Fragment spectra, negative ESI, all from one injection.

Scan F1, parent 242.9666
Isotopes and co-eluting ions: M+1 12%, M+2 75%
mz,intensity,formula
52.600,86,
59.014,999,C2H3O2-
61.398,105,
66.704,93,
67.759,85,
80.193,118,
120.635,91,
206.953,108,
227.293,92,
-> Tentative composition C9H8BrO3-. This scan alone may not settle the call. Estimated probability 0.70. Elutes at 7.2 min. Collision energy 77.
Chance of each structure for C9H9BrO3 [M-H]-: (3-bromo-4-hydroxyphenyl)methyl acetate, CC(=O)OCc1ccc(O)c(Br)c1: 17%; other: 83%

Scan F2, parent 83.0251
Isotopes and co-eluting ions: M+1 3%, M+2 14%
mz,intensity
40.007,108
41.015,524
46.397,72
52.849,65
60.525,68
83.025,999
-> Ion C3H3N2O-, likely [M-H]- of C3H4N2O; structure open. Estimated probability 0.98. Elutes at 7.2 min. Collision energy 77.
Chance of each structure for C3H4N2O [M-H]-: N-cyanoacetamide, CC(=O)NC#N: 45%; other: 55%

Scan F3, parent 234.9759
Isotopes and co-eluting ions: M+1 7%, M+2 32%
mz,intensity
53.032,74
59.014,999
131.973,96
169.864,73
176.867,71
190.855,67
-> Reads as inorganic or metal-containing ion. This scan alone may not settle the call. Estimated probability 0.78. Elutes at 7.2 min. Collision energy 77.

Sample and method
Sample origin: Escherichia coli
Acquired on: Thermo Orbitrap Exploris 240
Preparation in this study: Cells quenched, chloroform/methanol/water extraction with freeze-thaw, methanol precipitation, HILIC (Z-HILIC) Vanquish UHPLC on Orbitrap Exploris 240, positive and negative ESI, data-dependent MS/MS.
Time: 0 h
Strain: clinical isolate
Material: bacterial cell pellet
Dose: 4x MIC
Title: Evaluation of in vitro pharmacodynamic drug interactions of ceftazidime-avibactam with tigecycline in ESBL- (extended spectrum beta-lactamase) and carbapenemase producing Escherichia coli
